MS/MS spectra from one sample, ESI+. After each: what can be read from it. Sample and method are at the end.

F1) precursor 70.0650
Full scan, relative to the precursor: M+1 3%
# ABUNDANT (>20%)
70.065 [precursor]
# LOW ABUNDANCE (<5%)
43.054 [C3H7+ (loss of HCN)] 68.049
Annotation: The ion is C4H8N+. Estimated probability 0.99. tR 0.0 min. Collision energy 50.

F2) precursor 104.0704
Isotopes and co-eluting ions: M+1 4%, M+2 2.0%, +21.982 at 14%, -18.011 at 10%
# ABUNDANT (>20%)
56.049 [C3H6N+ (loss of CH4O2)] 61.011
# LESS ABUNDANT (5-20%)
57.034 [C3H5O+ (loss of CH5NO)] 58.065 [C3H8N+ (loss of CH2O2)] 87.044 [C4H7O2+ (loss of NH3)] 104.071 [precursor]
# LOW ABUNDANCE (<5%)
74.060 [C3H8NO+ (loss of CH2O)] 100.087
Annotation: Likely formula C4H9NO2 ([M+H]+, ion C4H10NO2+). Estimated probability 0.86. tR 0.0 min. Collision energy 50.
Chance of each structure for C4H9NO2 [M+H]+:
(3-aminooxetan-3-yl)methanol, NC1(CO)COC1 (11%)
not listed (89%)

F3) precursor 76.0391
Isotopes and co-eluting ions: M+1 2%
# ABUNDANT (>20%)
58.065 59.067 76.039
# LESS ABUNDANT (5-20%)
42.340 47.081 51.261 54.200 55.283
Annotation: Ion formula probably C2H6NO2+. Some main peaks are unassigned, so the spectrum may be mixed. tR 0.0 min. Collision energy 50.

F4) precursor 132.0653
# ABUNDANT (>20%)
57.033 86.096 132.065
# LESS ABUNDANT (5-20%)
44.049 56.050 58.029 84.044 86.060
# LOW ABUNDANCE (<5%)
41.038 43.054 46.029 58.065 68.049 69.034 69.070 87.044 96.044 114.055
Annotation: The ion is C5H10NO3+. Some main peaks are unassigned, so the spectrum may be mixed. The spectrum may be mixed. tR 0.0 min. Collision energy 50.

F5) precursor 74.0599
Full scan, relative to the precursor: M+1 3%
# ABUNDANT (>20%)
56.049 [C3H6N+ (loss of H2O)] 57.033 [C3H5O+ (loss of NH3)] 74.060 [precursor]
# LESS ABUNDANT (5-20%)
46.065 [C2H8N+ (loss of CO)] 57.070
# LOW ABUNDANCE (<5%)
46.420 52.307 63.121 65.631 70.016 72.106
Annotation: Likely formula C3H7NO ([M+H]+, ion C3H8NO+). Estimated probability 0.88. tR 0.0 min. Collision energy 50.
Chance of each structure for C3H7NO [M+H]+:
Aminoacetone, CC(=O)CN (39%)
Propanamide, CCC(N)=O (9%)
2-aminoprop-2-en-1-ol, C=C(N)CO (3%)
not listed (49%)

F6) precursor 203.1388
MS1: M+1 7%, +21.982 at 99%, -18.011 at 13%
# ABUNDANT (>20%)
84.081 [C5H10N+] 86.097 [C5H12N+] 126.003 132.102 [C6H14NO2+ (loss of C3H5NO)] 145.162
Annotation: Likely formula C9H18N2O3 ([M+H]+, ion C9H19N2O3+). Class: Carboxylic acids and derivatives. Estimated probability 0.81. tR 0.1 min. Collision energy 50.
Chance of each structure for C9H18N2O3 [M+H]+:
Ala-Ile, CCC(C)C(NC(=O)C(C)N)C(=O)O (30%)
Ala-Leu, CC(C)CC(NC(=O)C(C)N)C(=O)O (3%)
not listed (67%)

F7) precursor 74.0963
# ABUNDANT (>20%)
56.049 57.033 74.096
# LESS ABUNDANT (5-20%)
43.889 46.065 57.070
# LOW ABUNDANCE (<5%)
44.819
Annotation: Likely formula C4H11N ([M+H]+, ion C4H12N+). The spectrum may be mixed. tR 0.1 min. Collision energy 50.

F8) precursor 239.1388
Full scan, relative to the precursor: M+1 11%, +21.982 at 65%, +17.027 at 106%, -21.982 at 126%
# ABUNDANT (>20%)
70.065 [C4H8N+] 98.060 [C5H8NO+] 126.055 [C6H8NO2+] 228.422
# LESS ABUNDANT (5-20%)
50.317 54.301 205.582
Annotation: The ion is C12H19N2O3+. Estimated probability 0.99. tR 0.1 min. Collision energy 50.
Chance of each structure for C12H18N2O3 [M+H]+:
O=C1CCCN1CC(=O)N1CC(O)(C2CC2)C1 (14%)
not listed (86%)

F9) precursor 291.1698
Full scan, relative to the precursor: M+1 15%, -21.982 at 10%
# ABUNDANT (>20%)
98.060 [C5H8NO+] 98.096 [C6H12N+] 228.424
# LESS ABUNDANT (5-20%)
65.266 70.065 [C4H8N+] 71.597 131.522 163.570 196.527 228.397
Annotation: [M+H]+ of C16H22N2O3; a weak lead is ethyl piperidinoacetylaminobenzoate, CCOC(=O)c1ccc(NC(=O)CN2CCCCC2)cc1 or something close to it. Class: Benzene and substituted derivatives. Estimated probability 0.52. tR 0.1 min. Collision energy 50.
Chance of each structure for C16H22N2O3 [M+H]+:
ethyl piperidinoacetylaminobenzoate, CCOC(=O)c1ccc(NC(=O)CN2CCCCC2)cc1 (38%)
CN1CCCCC1C(=O)NC(Cc1ccccc1)C(=O)O (5%)
not listed (57%)

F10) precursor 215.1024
# ABUNDANT (>20%)
70.065 [C4H8N+]
# LOW ABUNDANCE (<5%)
57.033 72.081 84.044 98.097 132.065 187.124 215.101 [precursor]
Annotation: Likely formula C9H14N2O4 ([M+H]+, ion C9H15N2O4+). Class: Carboxylic acids and derivatives. Estimated probability 0.88. The spectrum may be mixed. tR 0.1 min. Collision energy 50.

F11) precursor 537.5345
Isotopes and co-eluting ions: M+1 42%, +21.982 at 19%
# ABUNDANT (>20%)
282.279 [C18H36NO+]
# LESS ABUNDANT (5-20%)
104.251 228.421 281.296 347.131
Annotation: [M+H]+ of C34H68N2O2; a weak lead is N-[2-(hexadecanoylamino)ethyl]hexadecanamide, CCCCCCCCCCCCCCCC(=O)NCCNC(=O)CCCCCCCCCCCCCCC or something close to it. Class: Fatty Acyls. Estimated probability 0.53. tR 0.1 min. Collision energy 50.
Chance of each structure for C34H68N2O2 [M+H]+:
N-[2-(hexadecanoylamino)ethyl]hexadecanamide, CCCCCCCCCCCCCCCC(=O)NCCNC(=O)CCCCCCCCCCCCCCC (53%)
2-hexyl-N-[2-(2-hexyldecanoylamino)ethyl]decanamide, CCCCCCCCC(CCCCCC)C(=O)NCCNC(=O)C(CCCCCC)CCCCCCCC (9%)
not listed (38%)

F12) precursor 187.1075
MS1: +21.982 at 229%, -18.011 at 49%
# ABUNDANT (>20%)
70.065 [C4H8N+]
# LESS ABUNDANT (5-20%)
79.776 121.963 170.486
Annotation: Likely formula C8H14N2O3 ([M+H]+, ion C8H15N2O3+). Estimated probability 0.77. tR 0.1 min. Collision energy 50.
Chance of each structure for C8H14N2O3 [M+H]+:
Alanyl-proline, CC(N)C(=O)N1CCCC1C(=O)O (6%)
Methyl prolylglycinate, COC(=O)CNC(=O)C1CCCN1 (6%)
not listed (88%)

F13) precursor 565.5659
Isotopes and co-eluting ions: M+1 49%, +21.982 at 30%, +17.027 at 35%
# ABUNDANT (>20%)
281.296 [C18H37N2+] 282.279 [C18H36NO+] 310.310 [C20H40NO+]
# LESS ABUNDANT (5-20%)
94.031 230.090 495.575
Annotation: [M+H]+ of C36H72N2O2; a weak lead is N-[2-(hexadecanoylamino)ethyl]octadecanamide, CCCCCCCCCCCCCCCCCC(=O)NCCNC(=O)CCCCCCCCCCCCCCC or something close to it. Estimated probability 0.52. tR 0.1 min. Collision energy 50.
Chance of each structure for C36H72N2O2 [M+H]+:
N-[2-(hexadecanoylamino)ethyl]octadecanamide, CCCCCCCCCCCCCCCCCC(=O)NCCNC(=O)CCCCCCCCCCCCCCC (41%)
not listed (59%)

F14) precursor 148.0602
# ABUNDANT (>20%)
56.049 [C3H6N+ (loss of C2H4O4)] 84.044 [C4H6NO+ (loss of CH2O2 + H2O)] 85.084
# LESS ABUNDANT (5-20%)
44.049 [C2H6N+] 57.034 [C3H5O+ (loss of C2H5NO3)]
Annotation: [M+H]+ of C5H9NO4; a weak lead is glutamic acid, NC(CCC(=O)O)C(=O)O or something close to it. Class: Carboxylic acids and derivatives. Estimated probability 0.53. The spectrum may be mixed. tR 0.1 min. Collision energy 50.
Chance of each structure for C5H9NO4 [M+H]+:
glutamic acid, NC(CCC(=O)O)C(=O)O (43%)
4-Hydroxyglutamate semialdehyde, NC(CC(O)C=O)C(=O)O (6%)
not listed (51%)

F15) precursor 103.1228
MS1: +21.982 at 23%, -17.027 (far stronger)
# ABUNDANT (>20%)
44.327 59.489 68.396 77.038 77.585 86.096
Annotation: Likely Cadaverine, NCCCCCN (C5H14N2, [M+H]+). tR 0.1 min. Collision energy 50.

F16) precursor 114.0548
# ABUNDANT (>20%)
44.049 [C2H6N+ (loss of C3H2O2)] 68.050 [C4H6N+ (loss of CH2O2)] 69.070 114.055 [precursor]
# LESS ABUNDANT (5-20%)
58.029 [C2H4NO+ (loss of C3H4O)] 82.045
Annotation: Likely formula C5H7NO2 ([M+H]+, ion C5H8NO2+). Class: Carboxylic acids and derivatives. Estimated probability 0.83. The spectrum may be mixed. tR 0.1 min. Collision energy 50.
Chance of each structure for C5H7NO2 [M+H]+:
Propargylglycine, C#CCC(N)C(=O)O (32%)
2,5-Dihydro-1H-pyrrole-2-carboxylic acid, O=C(O)C1C=CCN1 (6%)
4-methylideneazetidine-2-carboxylic acid, C=C1CC(C(=O)O)N1 (6%)
Acetic acid, 2-(prop-2-ynylamino)-, C#CCNCC(=O)O (4%)
not listed (52%)

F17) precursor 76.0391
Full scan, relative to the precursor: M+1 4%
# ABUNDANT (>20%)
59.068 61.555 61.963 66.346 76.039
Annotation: Ion formula probably C2H6NO2+. A better scan would help confirm this. tR 0.1 min. Collision energy 50.

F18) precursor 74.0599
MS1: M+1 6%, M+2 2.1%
# ABUNDANT (>20%)
56.049 [C3H6N+ (loss of H2O)] 57.033 [C3H5O+ (loss of NH3)] 74.060 [precursor]
# LESS ABUNDANT (5-20%)
46.065 [C2H8N+ (loss of CO)] 57.070
# LOW ABUNDANCE (<5%)
43.018 [C2H3O+ (loss of CH5N)] 50.522 59.918 63.449
Annotation: Likely formula C3H7NO ([M+H]+, ion C3H8NO+). Estimated probability 0.88. tR 0.1 min. Collision energy 50.
Chance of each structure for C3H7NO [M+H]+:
Aminoacetone, CC(=O)CN (39%)
Propanamide, CCC(N)=O (9%)
2-aminoprop-2-en-1-ol, C=C(N)CO (3%)
not listed (49%)

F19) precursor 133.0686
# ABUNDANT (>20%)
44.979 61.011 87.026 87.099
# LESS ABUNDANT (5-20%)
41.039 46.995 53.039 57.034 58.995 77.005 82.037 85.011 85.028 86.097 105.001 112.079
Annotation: The ion is C5H10NO3+. What was isolated is the M+1 isotope of that ion. The spectrum may be mixed. tR 0.1 min. Collision energy 50.

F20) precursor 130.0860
# ABUNDANT (>20%)
84.044 [C4H6NO+ (loss of C2H6O)] 84.081 [C5H10N+ (loss of CH2O2)]
# LESS ABUNDANT (5-20%)
56.049 [C3H6N+ (loss of C3H6O2)] 130.086 [precursor]
# LOW ABUNDANCE (<5%)
41.039 57.070 70.065
Annotation: [M+H]+ of C6H11NO2; best candidate, uncertain: Pipecolic acid, O=C(O)C1CCCCN1. Class: Carboxylic acids and derivatives. Estimated probability 0.70. The spectrum may be mixed. tR 0.1 min. Collision energy 50.
Chance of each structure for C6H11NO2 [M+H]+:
Pipecolic acid, O=C(O)C1CCCCN1 (70%)
not listed (30%)

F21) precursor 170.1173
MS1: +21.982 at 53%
# ABUNDANT (>20%)
70.065 [C4H8N+] 132.370 156.256 170.117 [precursor]
Annotation: Likely formula C9H15NO2 ([M+H]+, ion C9H16NO2+). A better scan would help confirm this. Estimated probability 0.79. tR 0.1 min. Collision energy 50.

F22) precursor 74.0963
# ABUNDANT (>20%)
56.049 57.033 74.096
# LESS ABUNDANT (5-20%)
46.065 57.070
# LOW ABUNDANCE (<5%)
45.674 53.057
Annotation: Likely formula C4H11N ([M+H]+, ion C4H12N+). The spectrum may be mixed. tR 0.2 min. Collision energy 50.

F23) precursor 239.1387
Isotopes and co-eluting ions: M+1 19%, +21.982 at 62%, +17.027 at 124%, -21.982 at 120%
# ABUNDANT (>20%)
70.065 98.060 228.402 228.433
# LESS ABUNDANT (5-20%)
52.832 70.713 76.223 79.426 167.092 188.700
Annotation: The ion is C12H19N2O3+. Some main peaks are unassigned, so the spectrum may be mixed. tR 0.2 min. Collision energy 50.

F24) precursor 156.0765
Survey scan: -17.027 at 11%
# ABUNDANT (>20%)
110.071 [C5H8N3+ (loss of CH2O2)]
# LESS ABUNDANT (5-20%)
40.974 83.060 [C4H7N2+ (loss of C2H3NO2)]
Annotation: Likely formula C6H9N3O2 ([M+H]+, ion C6H10N3O2+). Estimated probability 0.85. tR 0.2 min. Collision energy 50.

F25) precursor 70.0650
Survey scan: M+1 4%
# ABUNDANT (>20%)
70.065 [precursor]
# LOW ABUNDANCE (<5%)
43.054 [C3H7+ (loss of HCN)] 68.049
Annotation: The ion is C4H8N+. Estimated probability 0.99. tR 0.2 min. Collision energy 50.

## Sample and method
Organism or sample type: Escherichia coli
Acquired on: Thermo Orbitrap Exploris 240
Sample: time: 2 h; treatment: untreated growth control; material: culture supernatant; strain: clinical isolate; sample source: E coli bacteria medium supernatant; timepoint: 2h
Dataset: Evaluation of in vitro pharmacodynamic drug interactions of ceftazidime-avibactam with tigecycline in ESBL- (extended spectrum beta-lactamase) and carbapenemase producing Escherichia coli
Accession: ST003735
